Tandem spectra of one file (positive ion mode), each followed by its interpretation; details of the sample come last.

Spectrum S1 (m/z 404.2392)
| 195.149 | 24 | [C11H19N2O+],
| 223.144 | 46 | [C12H19N2O2+],
| 224.148 | 3 |,
| 225.160 | 9 | [C12H21N2O2+],
| 242.186 | 10 | [C12H24N3O2+],
| 254.186 | 9 | [C13H24N3O2+],
| 320.197 | 100 | [C17H26N3O3+ (loss of CH8O4)],
| 321.200 | 11 |,
| 332.197 | 12 | [C18H26N3O3+ (loss of H8O4)],
| 350.207 | 33 | [C18H28N3O4+ (loss of 3 H2O)],
| 351.211 | 4 |,
| 368.218 | 16 | [C18H30N3O5+ (loss of 2 H2O)],
| 386.228 | 16 | [C18H32N3O6+ (loss of H2O)],
| 404.239 | 14 | [C18H34N3O7+ precursor]
Assignment: C18H34N3O7+; most likely C18H33N3O7 as [M+H]+. No structure assigned. RT = 0.6 min

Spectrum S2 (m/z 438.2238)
| 229.134 | 28 | [C14H17N2O+],
| 257.129 | 48 | [C15H17N2O2+],
| 258.132 | 6 |,
| 259.144 | 9 | [C15H19N2O2+],
| 276.171 | 9 | [C15H22N3O2+],
| 288.171 | 5 | [C16H22N3O2+],
| 354.181 | 100 | [C20H24N3O3+ (loss of CH8O4)],
| 355.185 | 14 |,
| 366.181 | 12 | [C21H24N3O3+ (loss of H8O4)],
| 384.192 | 30 | [C21H26N3O4+ (loss of 3 H2O)],
| 385.195 | 4 |,
| 402.202 | 13 | [C21H28N3O5+ (loss of 2 H2O)],
| 420.212 | 12 | [C21H30N3O6+ (loss of H2O)],
| 438.223 | 9 | [C21H32N3O7+ precursor]
Assignment: C21H32N3O7+; most likely C21H31N3O7 as [M+H]+. No structure assigned. RT = 0.6 min

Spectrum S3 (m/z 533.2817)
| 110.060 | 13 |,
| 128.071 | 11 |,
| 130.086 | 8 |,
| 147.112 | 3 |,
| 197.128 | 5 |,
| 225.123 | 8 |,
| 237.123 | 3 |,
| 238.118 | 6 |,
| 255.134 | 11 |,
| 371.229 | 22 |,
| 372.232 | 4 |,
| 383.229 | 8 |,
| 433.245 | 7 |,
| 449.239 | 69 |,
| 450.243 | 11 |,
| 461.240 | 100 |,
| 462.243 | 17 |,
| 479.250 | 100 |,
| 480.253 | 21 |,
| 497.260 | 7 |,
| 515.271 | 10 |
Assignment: Mass differences fit 3 H2O to 479.250, C6H10O5 to 371.229. Fragments with one fitting formula: 130.086 C6H12NO2+, 128.071 C6H10NO2+, 110.060 C6H8NO+. RT = 0.6 min

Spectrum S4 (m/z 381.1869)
| 110.071 | 9 |,
| 128.071 | 7 | [C6H10NO2+],
| 136.076 | 4 |,
| 156.077 | 21 |,
| 173.129 | 8 | [C8H17N2O2+],
| 197.128 | 4 | [C10H17N2O2+],
| 201.123 | 10 | [C9H17N2O3+],
| 210.113 | 4 |,
| 219.134 | 14 | [C9H19N2O4+],
| 235.144 | 4 |,
| 243.134 | 4 | [C11H19N2O4+],
| 251.139 | 5 | [C13H19N2O3+],
| 261.145 | 4 | [C11H21N2O5+],
| 279.134 | 3 |,
| 281.150 | 4 | [C14H21N2O4+],
| 285.145 | 5 | [C13H21N2O5+ (loss of C2H8O4)],
| 297.145 | 100 | [C14H21N2O5+ (loss of CH8O4)],
| 298.148 | 10 |,
| 309.144 | 4 | [C15H21N2O5+ (loss of H8O4)],
| 327.155 | 15 | [C15H23N2O6+ (loss of 3 H2O)],
| 345.166 | 10 | [C15H25N2O7+ (loss of 2 H2O)],
| 363.177 | 5 | [C15H27N2O8+ (loss of H2O)]
Assignment: C15H29N2O9+; most likely C15H28N2O9 as [M+H]+. No structure assigned. RT = 0.6 min

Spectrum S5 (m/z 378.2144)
| 110.071 | 16 | [C5H8N3+],
| 122.071 | 9 | [C6H8N3+],
| 124.087 | 10 | [C6H10N3+],
| 156.077 | 13 | [C6H10N3O2+],
| 166.053 | 30 | [C11H6N2+•],
| 167.154 | 35 | [C10H19N2+],
| 168.077 | 21 | [C7H10N3O2+],
| 185.165 | 9 | [C10H21N2O+],
| 191.129 | 13 | [C10H15N4+],
| 195.149 | 52 | [C11H19N2O+],
| 219.124 | 51 | [C11H15N4O+],
| 223.144 | 42 | [C12H19N2O2+],
| 247.119 | 47 | [C12H15N4O2+],
| 265.132 | 9 |,
| 269.161 | 11 | [C12H21N4O3+],
| 281.161 | 52 | [C13H21N4O3+ (loss of C5H7NO)],
| 293.150 | 24 | [C15H21N2O4+ (loss of C3H7N3)],
| 294.154 | 8 |,
| 341.171 | 52 |,
| 342.174 | 24 |,
| 360.203 | 30 | [C18H26N5O3+ (loss of H2O)],
| 378.214 | 100 | [C18H28N5O4+ precursor]
Assignment: Ion formula probably C18H28N5O4+. This scan alone may not settle the call. RT = 0.6 min

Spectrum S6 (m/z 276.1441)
| 129.102 | 8 |,
| 132.065 | 20 | [C5H10NO3+],
| 132.102 | 25 | [C6H14NO2+],
| 136.076 | 7 | [C8H10NO+],
| 138.055 | 10 | [C7H8NO2+],
| 144.102 | 10 | [C7H14NO2+],
| 173.128 | 14 |,
| 186.076 | 8 | [C8H12NO4+ (loss of C4H10O2)],
| 193.930 | 9 |,
| 210.112 | 6 | [C11H16NO3+ (loss of CH6O3)],
| 211.941 | 6 |,
| 212.092 | 10 | [C10H14NO4+ (loss of C2H8O2)],
| 212.128 | 11 | [C11H18NO3+ (loss of CH2O2 + H2O)],
| 230.139 | 61 | [C11H20NO4+ (loss of CH2O2)],
| 231.150 | 9 |,
| 235.108 | 9 |,
| 248.149 | 10 | [C11H22NO5+ (loss of CO)],
| 258.097 | 6 |,
| 258.134 | 53 | [C12H20NO5+ (loss of H2O)],
| 259.144 | 100 |,
| 260.148 | 9 |,
| 276.145 | 46 | [C12H22NO6+ precursor]
Assignment: C12H22NO6+; most likely C12H21NO6 as [M+H]+. No structure assigned. This scan alone may not settle the call. RT = 0.7 min

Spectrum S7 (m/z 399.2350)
| 110.071 | 3 | [C5H8N3+],
| 116.071 | 6 | [C5H10NO2+],
| 130.050 | 15 | [C5H8NO3+],
| 158.092 | 18 | [C6H12N3O2+],
| 175.119 | 13 | [C6H15N4O2+],
| 197.128 | 6 | [C10H17N2O2+],
| 219.076 | 8 | [C11H11N2O3+],
| 220.081 | 3 |,
| 224.055 | 8 | [C10H10NO5+],
| 229.118 | 2 | [C10H17N2O4+],
| 237.087 | 4 | [C11H13N2O4+],
| 237.122 | 3 | [C10H15N5O2+•],
| 258.061 | 3 |,
| 259.038 | 3 |,
| 307.041 | 8 |,
| 311.207 | 2 | [C15H27N4O3+ (loss of C2H4N2O2)],
| 339.203 | 3 | [C16H27N4O4+ (loss of CH4N2O)],
| 364.123 | 3 |,
| 380.194 | 3 |,
| 381.224 | 3 | [C17H29N6O4+ (loss of H2O)],
| 382.209 | 4 | [C17H28N5O5+ (loss of NH3)],
| 399.235 | 100 | [C17H31N6O5+ precursor]
Assignment: [M+H]+ of C17H30N6O5; a weak lead is CC(C)CC(NC(=O)C1CCC(=O)N1)C(=O)NC(CCCN=C(N)N)C(=O)O or something close to it. RT = 0.7 min.
Possible structures for C17H30N6O5 [M+H]+ (probability): CC(C)CC(NC(=O)C1CCC(=O)N1)C(=O)NC(CCCN=C(N)N)C(=O)O (0.13); none of these (0.87)

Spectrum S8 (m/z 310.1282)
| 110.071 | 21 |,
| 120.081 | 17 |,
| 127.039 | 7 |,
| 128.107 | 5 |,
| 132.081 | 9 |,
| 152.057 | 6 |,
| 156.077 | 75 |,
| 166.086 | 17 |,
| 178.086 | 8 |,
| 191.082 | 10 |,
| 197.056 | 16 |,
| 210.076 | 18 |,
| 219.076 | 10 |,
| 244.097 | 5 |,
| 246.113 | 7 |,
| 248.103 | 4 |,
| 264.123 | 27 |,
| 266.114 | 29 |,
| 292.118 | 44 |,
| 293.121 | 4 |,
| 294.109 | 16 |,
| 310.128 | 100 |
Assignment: C15H20NO6+; most likely C15H19NO6 as [M+H]+. No structure assigned. RT = 0.7 min

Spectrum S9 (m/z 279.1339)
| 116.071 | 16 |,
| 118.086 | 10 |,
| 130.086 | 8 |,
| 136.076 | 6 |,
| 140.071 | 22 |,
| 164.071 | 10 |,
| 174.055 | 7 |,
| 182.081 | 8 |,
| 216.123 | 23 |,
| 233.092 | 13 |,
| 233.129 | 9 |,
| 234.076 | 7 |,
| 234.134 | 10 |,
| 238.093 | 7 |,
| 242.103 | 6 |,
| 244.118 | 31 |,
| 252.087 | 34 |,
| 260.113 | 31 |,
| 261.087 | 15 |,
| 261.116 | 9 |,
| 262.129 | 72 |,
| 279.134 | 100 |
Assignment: C14H19N2O4+; most likely C14H18N2O4 as [M+H]+. No structure assigned. RT = 0.7 min

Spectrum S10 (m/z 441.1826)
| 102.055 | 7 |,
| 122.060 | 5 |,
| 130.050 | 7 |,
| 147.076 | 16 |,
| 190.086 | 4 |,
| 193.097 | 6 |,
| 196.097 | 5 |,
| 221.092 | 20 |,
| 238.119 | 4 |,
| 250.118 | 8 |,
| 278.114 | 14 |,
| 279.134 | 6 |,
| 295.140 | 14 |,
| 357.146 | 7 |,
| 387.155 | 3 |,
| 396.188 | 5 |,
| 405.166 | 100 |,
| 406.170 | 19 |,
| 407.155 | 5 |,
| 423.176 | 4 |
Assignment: Fragments with one fitting formula: 147.076 C5H11N2O3+, 130.050 C5H8NO3+, 102.055 C4H8NO2+. RT = 0.7 min

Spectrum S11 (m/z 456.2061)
| 130.050 | 10 | [C5H8NO3+],
| 147.076 | 16 |,
| 221.092 | 55 |,
| 222.096 | 15 |,
| 238.119 | 14 |,
| 258.134 | 20 | [C12H20NO5+],
| 264.134 | 19 |,
| 276.144 | 39 | [C12H22NO6+],
| 281.161 | 16 |,
| 292.129 | 12 |,
| 300.144 | 11 |,
| 309.159 | 11 |,
| 318.155 | 44 | [C14H24NO7+],
| 342.155 | 14 | [C16H24NO7+],
| 360.165 | 10 | [C16H26NO8+ (loss of C2H8O4)],
| 373.143 | 18 |,
| 392.192 | 26 | [C17H30NO9+ (loss of CH2O2 + H2O)],
| 402.176 | 36 | [C18H28NO9+ (loss of 3 H2O)],
| 410.202 | 11 | [C17H32NO10+ (loss of CH2O2)],
| 420.187 | 100 | [C18H30NO10+ (loss of 2 H2O)],
| 421.190 | 17 |,
| 438.196 | 21 | [C18H32NO11+ (loss of H2O)]
Assignment: C18H34NO12+; most likely C18H33NO12 as [M+H]+. No structure assigned. RT = 0.7 min.
Possible structures for C18H33NO12 [M+H]+ (probability): CC(C)CC(NCC1(O)OCC(O)C(OC2OC(CO)C(O)C(O)C2O)C1O)C(=O)O (0.08); CCC(C)C(C(=O)O)N(CC1(O)OCC(O)C(O)C1O)CC1(O)OCC(O)C(O)C1O (in silico) (0.04); none of these (0.88)

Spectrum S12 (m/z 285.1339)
| 110.071 | 16 | [C5H8N3+],
| 120.081 | 4 | [C8H10N+],
| 126.055 | 7 | [C6H8NO2+],
| 138.055 | 18 | [C7H8NO2+],
| 139.058 | 4 |,
| 144.066 | 4 |,
| 166.061 | 11 | [C7H8N3O2+],
| 168.066 | 6 |,
| 183.113 | 3 |,
| 186.076 | 3 |,
| 204.087 | 2 |,
| 211.108 | 5 |,
| 212.118 | 12 | [C13H14N3+ (loss of C2H3NO2)],
| 240.087 | 2 |,
| 240.113 | 2 | [C14H14N3O+ (loss of CH3NO)],
| 244.951 | 4 |,
| 248.128 | 2 |,
| 257.140 | 14 | [C14H17N4O+ (loss of CO)],
| 266.139 | 14 |,
| 267.143 | 4 |,
| 268.108 | 8 | [C15H14N3O2+ (loss of NH3)],
| 285.134 | 100 | [C15H17N4O2+ precursor]
Assignment: [M+H]+ of C15H16N4O2; a weak lead is CYCLO(-HIS-PHE), O=C1NC(Cc2cnc[nH]2)C(=O)NC1Cc1ccccc1 or something close to it. Class: Carboxylic acids and derivatives. This scan alone may not settle the call. RT = 0.8 min.
Possible structures (probability): CYCLO(-HIS-PHE), O=C1NC(Cc2cnc[nH]2)C(=O)NC1Cc1ccccc1 as [M+H]+ (0.54); Phe-his, NC(Cc1ccccc1)C(=O)NC(Cc1cnc[nH]1)C(=O)O as [M+H-H2O]+ (0.06); none of these (0.40)

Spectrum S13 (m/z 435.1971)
| 114.055 | 12 | [C5H8NO2+],
| 115.039 | 15 | [C5H7O3+],
| 128.071 | 30 | [C6H10NO2+],
| 129.055 | 22 | [C6H9O3+],
| 132.102 | 15 | [C6H14NO2+],
| 146.081 | 100 | [C6H12NO3+],
| 152.071 | 49 | [C8H10NO2+],
| 170.081 | 43 | [C8H12NO3+],
| 226.071 | 16 | [C10H12NO5+],
| 230.139 | 42 | [C11H20NO4+],
| 238.071 | 15 | [C11H12NO5+],
| 248.150 | 29 | [C11H22NO5+],
| 258.134 | 42 | [C12H20NO5+],
| 260.113 | 23 | [C11H18NO6+],
| 269.150 | 20 | [C13H21N2O4+],
| 276.144 | 56 | [C12H22NO6+],
| 292.103 | 16 | [C11H18NO8+],
| 299.088 | 14 |,
| 315.155 | 13 | [C14H23N2O6+],
| 399.176 | 18 | [C18H27N2O8+ (loss of 2 H2O)],
| 417.188 | 23 | [C18H29N2O9+ (loss of H2O)],
| 435.196 | 16 | [C18H31N2O10+ precursor]
Assignment: C18H31N2O10+; most likely C18H30N2O10 as [M+H]+. No structure assigned. This scan alone may not settle the call. RT = 0.8 min

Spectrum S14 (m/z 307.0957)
| 102.055 | 39 | [C4H8NO2+],
| 104.053 | 93 | [C4H10NS+],
| 116.034 | 3 |,
| 130.050 | 42 | [C5H8NO3+],
| 134.045 | 16 | [C4H8NO4+],
| 146.063 | 42 | [C6H12NOS+],
| 148.060 | 100 | [C5H10NO4+],
| 152.071 | 4 | [C8H10NO2+],
| 160.043 | 9 | [C6H10NO2S+],
| 166.054 | 4 |,
| 174.058 | 12 | [C7H12NO2S+],
| 196.060 | 6 | [C9H10NO4+],
| 198.076 | 3 |,
| 241.082 | 4 | [C10H13N2O5+ (loss of CH6OS)],
| 247.135 | 6 |,
| 261.090 | 4 | [C10H17N2O4S+ (loss of CH2O2)],
| 272.149 | 5 |,
| 279.101 | 4 |,
| 289.085 | 11 | [C11H17N2O5S+ (loss of H2O)],
| 290.160 | 4 |
Assignment: [M+H]+ of C11H18N2O6S; a weak lead is CSCCC(NC(=O)C(CC(=O)O)NC(C)=O)C(=O)O or something close to it. Class: Carboxylic acids and derivatives. RT = 0.9 min

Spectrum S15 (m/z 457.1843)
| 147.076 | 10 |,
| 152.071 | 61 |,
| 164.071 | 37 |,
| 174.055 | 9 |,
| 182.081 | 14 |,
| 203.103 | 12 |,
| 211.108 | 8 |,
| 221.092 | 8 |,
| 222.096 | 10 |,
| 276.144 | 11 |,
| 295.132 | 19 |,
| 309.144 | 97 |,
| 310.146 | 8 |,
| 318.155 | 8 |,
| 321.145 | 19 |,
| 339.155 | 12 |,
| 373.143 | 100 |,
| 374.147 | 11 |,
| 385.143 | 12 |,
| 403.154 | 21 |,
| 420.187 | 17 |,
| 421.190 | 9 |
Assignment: Reads as metal adduct ion. RT = 0.9 min

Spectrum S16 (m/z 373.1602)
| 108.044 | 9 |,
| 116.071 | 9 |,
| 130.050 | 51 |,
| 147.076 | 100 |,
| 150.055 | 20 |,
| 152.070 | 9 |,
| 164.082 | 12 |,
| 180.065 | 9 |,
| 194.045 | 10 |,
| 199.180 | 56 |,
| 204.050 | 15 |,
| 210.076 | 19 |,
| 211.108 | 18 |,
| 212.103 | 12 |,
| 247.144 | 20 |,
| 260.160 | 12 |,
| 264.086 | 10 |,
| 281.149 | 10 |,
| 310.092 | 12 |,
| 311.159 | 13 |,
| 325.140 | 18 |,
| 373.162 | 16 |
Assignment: Tentative formulas, best first: C16H25N2O8+, score 0.78. The first would be C16H24N2O8 as [M+H]+. Under C16H25N2O8+: main product ions: 325.140 C15H21N2O6+, 311.159 C15H23N2O5+, 310.092 C14H16NO7+, 281.149 C14H21N2O4+, 264.086 C13H14NO5+, 247.144 C14H19N2O2+, 211.108 C10H15N2O3+, 210.076 C10H12NO4+, 204.050 C7H10NO6+, 194.045 C9H8NO4+, 180.065 C9H10NO3+, 152.070 C8H10NO2+, 150.055 C8H8NO2+, 147.076 C5H11N2O3+, 130.050 C5H8NO3+, 116.071 C5H10NO2+, 108.044 C6H6NO+. Mass differences fit C6H10O5 to 211.108. RT = 0.9 min

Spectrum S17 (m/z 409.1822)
| 132.102 | 4 |,
| 150.055 | 8 | [C8H8NO2+],
| 183.113 | 4 | [C9H15N2O2+],
| 194.045 | 7 | [C9H8NO4+],
| 201.123 | 9 | [C9H17N2O3+],
| 229.118 | 3 |,
| 235.144 | 5 | [C13H19N2O2+],
| 247.129 | 9 | [C10H19N2O5+],
| 247.144 | 8 | [C14H19N2O2+],
| 279.134 | 4 | [C14H19N2O4+],
| 281.150 | 13 | [C14H21N2O4+],
| 293.150 | 8 | [C15H21N2O4+],
| 309.144 | 3 |,
| 311.160 | 28 | [C15H23N2O5+ (loss of CH6O5)],
| 312.164 | 3 |,
| 325.139 | 100 | [C15H21N2O6+ (loss of CH8O4)],
| 326.143 | 12 |,
| 355.150 | 9 | [C16H23N2O7+ (loss of 3 H2O)],
| 373.161 | 24 | [C16H25N2O8+ (loss of 2 H2O)]
Assignment: C16H29N2O10+; most likely C16H28N2O10 as [M+H]+. No structure assigned. RT = 0.9 min

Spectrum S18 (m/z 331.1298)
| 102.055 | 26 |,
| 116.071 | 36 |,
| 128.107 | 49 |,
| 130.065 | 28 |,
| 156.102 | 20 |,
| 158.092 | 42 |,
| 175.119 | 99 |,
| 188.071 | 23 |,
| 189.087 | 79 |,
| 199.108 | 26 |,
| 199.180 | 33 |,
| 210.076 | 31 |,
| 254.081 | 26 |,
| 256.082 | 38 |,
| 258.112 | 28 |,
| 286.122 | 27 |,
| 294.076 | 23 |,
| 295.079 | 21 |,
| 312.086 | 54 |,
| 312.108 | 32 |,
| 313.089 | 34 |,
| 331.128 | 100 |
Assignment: Fragments with one fitting formula: 158.092 C6H12N3O2+, 156.102 C8H14NO2+, 130.065 C9H8N+, 128.107 C7H14NO+, 116.071 C5H10NO2+, 102.055 C4H8NO2+. Commonly read as 130.065 (indole methylene), though other structures fit. RT = 1.0 min

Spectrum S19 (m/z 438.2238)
| 110.060 | 4 | [C6H8NO+],
| 138.055 | 5 | [C7H8NO2+],
| 173.129 | 5 | [C8H17N2O2+],
| 174.055 | 5 | [C10H8NO2+],
| 186.076 | 5 | [C8H12NO4+],
| 202.050 | 10 | [C11H8NO3+],
| 204.087 | 7 | [C8H14NO5+],
| 213.123 | 6 | [C10H17N2O3+],
| 229.134 | 21 | [C14H17N2O+],
| 230.138 | 6 |,
| 257.129 | 76 | [C15H17N2O2+],
| 258.133 | 9 |,
| 259.145 | 10 | [C15H19N2O2+],
| 276.171 | 14 | [C15H22N3O2+],
| 354.181 | 100 | [C20H24N3O3+ (loss of CH8O4)],
| 355.185 | 15 |,
| 366.182 | 16 | [C21H24N3O3+ (loss of H8O4)],
| 384.192 | 30 | [C21H26N3O4+ (loss of 3 H2O)],
| 402.202 | 12 | [C21H28N3O5+ (loss of 2 H2O)],
| 420.186 | 11 |,
| 420.213 | 10 | [C21H30N3O6+ (loss of H2O)],
| 438.223 | 10 | [C21H32N3O7+ precursor]
Assignment: C21H32N3O7+; most likely C21H31N3O7 as [M+H]+. No structure assigned. RT = 1.0 min

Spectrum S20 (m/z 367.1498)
| 130.065 | 7 | [C9H8N+],
| 144.081 | 13 | [C10H10N+],
| 146.060 | 5 | [C9H8NO+],
| 156.081 | 13 | [C11H10N+],
| 188.070 | 38 | [C11H10NO2+],
| 202.086 | 14 | [C12H12NO2+],
| 217.097 | 5 | [C12H13N2O2+],
| 218.066 | 11 | [C8H12NO6+],
| 229.097 | 100 | [C13H13N2O2+],
| 230.100 | 9 |,
| 254.081 | 7 | [C15H12NO3+],
| 258.112 | 22 | [C15H16NO3+],
| 271.108 | 9 | [C15H15N2O3+ (loss of C2H8O4)],
| 276.123 | 25 | [C15H18NO4+ (loss of C2H5NO3)],
| 296.092 | 6 | [C17H14NO4+ (loss of H9NO3)],
| 303.134 | 9 | [C16H19N2O4+ (loss of CH2O2 + H2O)],
| 313.118 | 6 | [C17H17N2O4+ (loss of 3 H2O)],
| 314.102 | 6 | [C17H16NO5+ (loss of 2 H2O + NH3)],
| 331.129 | 21 | [C17H19N2O5+ (loss of 2 H2O)],
| 332.113 | 53 | [C17H18NO6+ (loss of H2O + NH3)],
| 333.116 | 7 |,
| 349.139 | 31 | [C17H21N2O6+ (loss of H2O)]
Assignment: [M+H]+ of C17H22N2O7; probably 1-beta-D-Glucopyranosyl-L-tryptophan, NC(Cc1cn(C2OC(CO)C(O)C(O)C2O)c2ccccc12)C(=O)O or a near isomer. RT = 1.0 min.
Possible structures for C17H22N2O7 [M+H]+ (probability): Tryptophan 2-C-mannoside, NC(Cc1c(C2OC(CO)C(O)C(O)C2O)[nH]c2ccccc12)C(=O)O (0.30); 1-beta-D-Glucopyranosyl-L-tryptophan, NC(Cc1cn(C2OC(CO)C(O)C(O)C2O)c2ccccc12)C(=O)O (0.22); O=C(O)C1Cc2c([nH]c3ccccc23)C(C(O)C(O)C(O)C(O)CO)N1 (0.03); none of these (0.45)

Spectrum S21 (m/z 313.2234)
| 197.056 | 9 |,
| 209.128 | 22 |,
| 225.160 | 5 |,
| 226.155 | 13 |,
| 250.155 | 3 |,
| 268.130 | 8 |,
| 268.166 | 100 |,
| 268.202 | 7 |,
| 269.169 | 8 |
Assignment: Tentative formulas, best first: C15H29N4O3+, score 0.51. The first would be C15H28N4O3 as [M+H]+. Under C15H29N4O3+: assigned ions: 268.202 C14H26N3O2+, 268.166 C13H22N3O3+, 226.155 C11H20N3O2+, 225.160 C12H21N2O2+, 209.128 C11H17N2O2+. Mass differences fit C2H7N to 268.166. RT = 1.0 min

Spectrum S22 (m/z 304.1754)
| 100.076 | 6 | [C5H10NO+],
| 105.070 | 4 | [C8H9+],
| 114.055 | 10 | [C5H8NO2+],
| 116.071 | 3 | [C5H10NO2+],
| 132.102 | 9 | [C6H14NO2+],
| 145.097 | 26 | [C6H13N2O2+],
| 146.081 | 5 |,
| 173.092 | 17 |,
| 184.060 | 11 |,
| 187.144 | 8 | [C9H19N2O2+],
| 203.139 | 3 |,
| 217.133 | 4 | [C13H17N2O+ (loss of C2H5N3O)],
| 226.107 | 6 |,
| 230.066 | 8 |,
| 240.134 | 4 |,
| 244.144 | 4 | [C14H18N3O+ (loss of CH4N2O)],
| 245.128 | 54 | [C14H17N2O2+ (loss of CH5N3)],
| 246.132 | 4 |,
| 277.027 | 4 |,
| 286.093 | 4 |,
| 287.150 | 16 | [C15H19N4O2+ (loss of NH3)],
| 304.177 | 100 | [C15H22N5O2+ precursor]
Assignment: C15H22N5O2+; most likely C15H21N5O2 as [M+H]+. No structure assigned. This scan alone may not settle the call. RT = 1.1 min.
Possible structures for C15H21N5O2 [M+H]+ (probability): N=C(N)NCCCC1NC(=O)C(Cc2ccccc2)NC1=O (0.46); none of these (0.54)

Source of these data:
Source: Tumebacillus sp. BK434
Acquired on: Q Exactive
Preparation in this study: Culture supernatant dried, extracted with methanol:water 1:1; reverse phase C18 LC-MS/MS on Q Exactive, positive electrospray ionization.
Sample metadata: strain: Tumebacillus sp. BK434; material: culture supernatant; medium: R2A; extract: methanol-water (1:1); method: C18 reverse phase, positive mode, Q Exactive
Data set: Populus trees 153 microbial isolates
Keywords: Populus tree, Plant-microbiome
